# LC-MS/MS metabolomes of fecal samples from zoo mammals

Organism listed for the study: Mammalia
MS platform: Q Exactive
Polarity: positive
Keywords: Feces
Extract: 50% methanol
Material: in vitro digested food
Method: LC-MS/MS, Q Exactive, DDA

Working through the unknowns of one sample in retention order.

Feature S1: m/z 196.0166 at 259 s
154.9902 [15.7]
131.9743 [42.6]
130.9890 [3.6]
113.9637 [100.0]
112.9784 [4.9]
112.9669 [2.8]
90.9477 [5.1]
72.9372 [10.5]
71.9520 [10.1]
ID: Reads as inorganic or metal-containing ion. Estimated probability 0.80.

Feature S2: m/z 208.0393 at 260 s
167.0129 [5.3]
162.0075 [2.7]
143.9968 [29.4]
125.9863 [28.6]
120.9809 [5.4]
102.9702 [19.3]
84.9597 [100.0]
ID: Probably not a sample metabolite as such: calcium adduct ion, CaC7H10N3O2+. Estimated probability 0.80.

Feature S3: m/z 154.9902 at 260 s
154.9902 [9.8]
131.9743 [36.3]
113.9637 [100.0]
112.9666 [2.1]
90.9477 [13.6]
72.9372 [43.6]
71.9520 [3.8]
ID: Reads as inorganic or metal-containing ion. Estimated probability 0.80.

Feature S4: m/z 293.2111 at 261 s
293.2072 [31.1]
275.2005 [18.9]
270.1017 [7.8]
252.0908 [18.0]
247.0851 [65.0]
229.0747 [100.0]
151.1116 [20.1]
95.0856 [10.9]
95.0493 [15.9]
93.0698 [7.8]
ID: Ion formula C18H29O3+; adduct and structure open. Much of the strong signal is not assigned to this ion.

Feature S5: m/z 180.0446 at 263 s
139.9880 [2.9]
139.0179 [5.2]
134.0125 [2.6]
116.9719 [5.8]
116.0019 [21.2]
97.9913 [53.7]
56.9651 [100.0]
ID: Probably not a sample metabolite as such: calcium adduct ion, CaC6H10N3O+. Estimated probability 0.94.

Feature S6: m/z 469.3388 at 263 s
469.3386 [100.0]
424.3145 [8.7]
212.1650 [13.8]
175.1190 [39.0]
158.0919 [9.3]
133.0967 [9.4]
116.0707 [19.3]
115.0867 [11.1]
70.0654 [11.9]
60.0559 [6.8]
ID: Best ion formula, uncertain: C24H45N4O5+. Estimated probability 0.55.
Assigned peaks: 70.0654 C4H8N+ | 115.0867 C5H11N2O+ | 116.0707 C5H10NO2+ | 133.0967 C5H13N2O2+ | 158.0919 C6H12N3O2+ | 175.1190 C6H15N4O2+ | 212.1650 C12H22NO2+ | 469.3386 C24H45N4O5+ (precursor)

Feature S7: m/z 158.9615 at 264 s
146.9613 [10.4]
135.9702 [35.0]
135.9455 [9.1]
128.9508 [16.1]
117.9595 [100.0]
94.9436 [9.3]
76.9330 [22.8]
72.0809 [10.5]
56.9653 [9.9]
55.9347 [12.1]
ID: Reads as inorganic or metal-containing ion. Estimated probability 0.80.

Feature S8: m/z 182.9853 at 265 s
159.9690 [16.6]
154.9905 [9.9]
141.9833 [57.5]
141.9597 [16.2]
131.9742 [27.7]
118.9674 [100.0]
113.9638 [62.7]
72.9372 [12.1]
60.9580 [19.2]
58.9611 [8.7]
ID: Reads as inorganic or metal-containing ion. Estimated probability 0.80.

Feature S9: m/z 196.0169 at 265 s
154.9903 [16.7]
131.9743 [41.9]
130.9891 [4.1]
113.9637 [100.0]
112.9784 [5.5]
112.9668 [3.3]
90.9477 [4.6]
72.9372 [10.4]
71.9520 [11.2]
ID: Reads as inorganic or metal-containing ion. Estimated probability 0.80.

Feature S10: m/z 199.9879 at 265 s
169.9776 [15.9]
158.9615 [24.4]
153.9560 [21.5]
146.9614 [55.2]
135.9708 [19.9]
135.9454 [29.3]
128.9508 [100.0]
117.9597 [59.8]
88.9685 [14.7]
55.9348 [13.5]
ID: Reads as inorganic or metal-containing ion. Estimated probability 0.80.

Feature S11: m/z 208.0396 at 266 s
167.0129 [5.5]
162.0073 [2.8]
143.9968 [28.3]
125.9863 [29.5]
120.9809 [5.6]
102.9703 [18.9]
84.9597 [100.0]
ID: Probably not a sample metabolite as such: calcium adduct ion, CaC7H10N3O2+. Estimated probability 0.80.

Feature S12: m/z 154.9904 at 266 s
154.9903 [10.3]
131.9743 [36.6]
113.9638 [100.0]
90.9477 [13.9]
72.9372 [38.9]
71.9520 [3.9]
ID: Reads as inorganic or metal-containing ion. Estimated probability 0.80.

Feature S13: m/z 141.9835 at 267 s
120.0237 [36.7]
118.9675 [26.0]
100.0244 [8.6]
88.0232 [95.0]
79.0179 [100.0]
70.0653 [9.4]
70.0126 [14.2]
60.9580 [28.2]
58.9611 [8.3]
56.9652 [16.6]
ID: Small ions: 79.0179 C5H3O+. Formula: undetermined. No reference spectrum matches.

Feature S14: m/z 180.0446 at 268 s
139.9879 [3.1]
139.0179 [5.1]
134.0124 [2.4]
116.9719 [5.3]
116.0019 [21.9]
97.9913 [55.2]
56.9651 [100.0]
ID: Probably not a sample metabolite as such: calcium adduct ion, CaC6H10N3O+. Estimated probability 0.94.

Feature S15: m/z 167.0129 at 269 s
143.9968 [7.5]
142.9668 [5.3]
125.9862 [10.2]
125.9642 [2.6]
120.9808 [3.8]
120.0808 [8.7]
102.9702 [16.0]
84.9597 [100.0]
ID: Reads as inorganic or metal-containing ion. Estimated probability 0.80.

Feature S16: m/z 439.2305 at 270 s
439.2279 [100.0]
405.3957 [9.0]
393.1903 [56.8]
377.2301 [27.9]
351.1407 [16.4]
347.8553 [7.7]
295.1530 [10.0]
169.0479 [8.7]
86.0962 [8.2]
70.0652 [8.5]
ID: Small ions: 86.0962 C5H12N+, 70.0652 C4H8N+. Formula: undetermined. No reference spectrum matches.

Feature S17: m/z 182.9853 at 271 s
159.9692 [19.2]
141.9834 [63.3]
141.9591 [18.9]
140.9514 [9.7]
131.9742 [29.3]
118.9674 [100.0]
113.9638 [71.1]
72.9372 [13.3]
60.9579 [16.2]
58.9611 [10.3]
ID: Reads as inorganic or metal-containing ion. Estimated probability 0.80.

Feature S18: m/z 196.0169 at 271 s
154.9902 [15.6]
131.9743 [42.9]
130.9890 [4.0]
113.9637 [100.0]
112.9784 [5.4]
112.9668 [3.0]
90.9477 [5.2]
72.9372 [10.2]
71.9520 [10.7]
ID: Reads as inorganic or metal-containing ion. Estimated probability 0.80.

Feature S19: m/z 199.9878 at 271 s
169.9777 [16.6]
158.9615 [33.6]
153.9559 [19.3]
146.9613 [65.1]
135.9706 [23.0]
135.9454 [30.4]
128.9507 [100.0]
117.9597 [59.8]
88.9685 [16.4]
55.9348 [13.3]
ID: Reads as inorganic or metal-containing ion. Estimated probability 0.80.

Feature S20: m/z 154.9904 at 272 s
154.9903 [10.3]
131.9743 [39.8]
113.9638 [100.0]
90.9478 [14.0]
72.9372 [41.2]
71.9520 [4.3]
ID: Reads as inorganic or metal-containing ion. Estimated probability 0.80.

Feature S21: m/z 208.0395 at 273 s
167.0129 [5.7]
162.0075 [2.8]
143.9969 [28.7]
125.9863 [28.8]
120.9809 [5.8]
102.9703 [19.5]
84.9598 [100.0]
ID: Probably not a sample metabolite as such: calcium adduct ion, CaC7H10N3O2+. Estimated probability 0.80.

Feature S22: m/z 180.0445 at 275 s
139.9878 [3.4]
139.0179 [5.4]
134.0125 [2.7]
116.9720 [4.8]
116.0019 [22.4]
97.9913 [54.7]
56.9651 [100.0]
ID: Probably not a sample metabolite as such: calcium adduct ion, CaC6H10N3O+. Estimated probability 0.94.

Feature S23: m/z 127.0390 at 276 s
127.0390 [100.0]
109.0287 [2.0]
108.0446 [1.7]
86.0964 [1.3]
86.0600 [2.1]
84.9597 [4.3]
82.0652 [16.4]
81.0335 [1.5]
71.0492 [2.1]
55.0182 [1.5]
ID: Ion formula C6H7O3+; adduct and structure open.

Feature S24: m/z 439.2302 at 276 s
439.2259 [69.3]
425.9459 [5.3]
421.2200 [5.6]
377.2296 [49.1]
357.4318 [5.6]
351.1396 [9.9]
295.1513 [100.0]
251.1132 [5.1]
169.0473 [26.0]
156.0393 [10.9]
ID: Formula candidates: C21H36NaO8+, score 0.69. Top candidate: [M+Na]+ of C21H36O8. Under C21H36NaO8+: assigned ions: 421.2200 C21H34NaO7+, 377.2296 C20H34NaO5+, 295.1513 C14H24NaO5+, 251.1132 C10H19O7+, 169.0473 C6H10NaO4+. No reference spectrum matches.

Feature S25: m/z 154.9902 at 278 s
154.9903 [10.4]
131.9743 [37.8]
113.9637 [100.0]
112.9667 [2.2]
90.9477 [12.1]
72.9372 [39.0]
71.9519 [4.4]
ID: Reads as inorganic or metal-containing ion. Estimated probability 0.80.

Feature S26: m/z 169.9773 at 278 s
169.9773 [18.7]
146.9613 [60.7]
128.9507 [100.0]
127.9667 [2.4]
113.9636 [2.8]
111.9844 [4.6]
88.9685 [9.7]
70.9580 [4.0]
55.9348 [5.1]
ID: Reads as inorganic or metal-containing ion. Estimated probability 0.80.

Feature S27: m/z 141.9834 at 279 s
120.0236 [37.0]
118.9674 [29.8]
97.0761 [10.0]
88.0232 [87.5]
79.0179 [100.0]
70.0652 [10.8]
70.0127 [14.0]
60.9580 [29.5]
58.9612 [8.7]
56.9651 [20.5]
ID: Small ions: 79.0179 C5H3O+. Formula: undetermined. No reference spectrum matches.

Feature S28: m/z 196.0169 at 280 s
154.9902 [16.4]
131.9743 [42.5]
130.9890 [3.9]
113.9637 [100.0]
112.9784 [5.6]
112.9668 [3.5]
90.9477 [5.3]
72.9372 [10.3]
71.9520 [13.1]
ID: Reads as inorganic or metal-containing ion. Estimated probability 0.80.

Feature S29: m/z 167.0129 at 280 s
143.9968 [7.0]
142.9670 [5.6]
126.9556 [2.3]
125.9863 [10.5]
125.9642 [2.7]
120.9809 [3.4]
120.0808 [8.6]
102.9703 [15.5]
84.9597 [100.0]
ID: Reads as inorganic or metal-containing ion. Estimated probability 0.80.

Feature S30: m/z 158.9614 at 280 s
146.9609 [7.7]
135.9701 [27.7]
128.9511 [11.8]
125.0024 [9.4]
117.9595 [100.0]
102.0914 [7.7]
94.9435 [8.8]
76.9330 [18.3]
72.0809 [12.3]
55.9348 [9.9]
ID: Reads as inorganic or metal-containing ion. Estimated probability 0.80.

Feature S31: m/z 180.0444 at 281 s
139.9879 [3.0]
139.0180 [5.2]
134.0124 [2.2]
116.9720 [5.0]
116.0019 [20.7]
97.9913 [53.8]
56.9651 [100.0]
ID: Probably not a sample metabolite as such: calcium adduct ion, CaC6H10N3O+. Estimated probability 0.94.

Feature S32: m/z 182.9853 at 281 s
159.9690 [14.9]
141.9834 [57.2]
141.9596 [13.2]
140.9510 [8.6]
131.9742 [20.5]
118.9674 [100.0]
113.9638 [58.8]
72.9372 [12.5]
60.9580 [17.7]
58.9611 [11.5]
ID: Reads as inorganic or metal-containing ion. Estimated probability 0.80.

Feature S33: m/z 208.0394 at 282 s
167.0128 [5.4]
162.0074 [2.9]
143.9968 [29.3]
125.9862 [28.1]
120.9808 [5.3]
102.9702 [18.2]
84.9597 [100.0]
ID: Probably not a sample metabolite as such: calcium adduct ion, CaC7H10N3O2+. Estimated probability 0.80.

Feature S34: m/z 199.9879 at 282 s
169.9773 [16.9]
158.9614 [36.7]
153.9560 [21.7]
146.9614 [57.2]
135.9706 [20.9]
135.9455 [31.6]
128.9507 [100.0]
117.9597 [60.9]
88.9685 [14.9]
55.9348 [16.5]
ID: Reads as inorganic or metal-containing ion. Estimated probability 0.80.
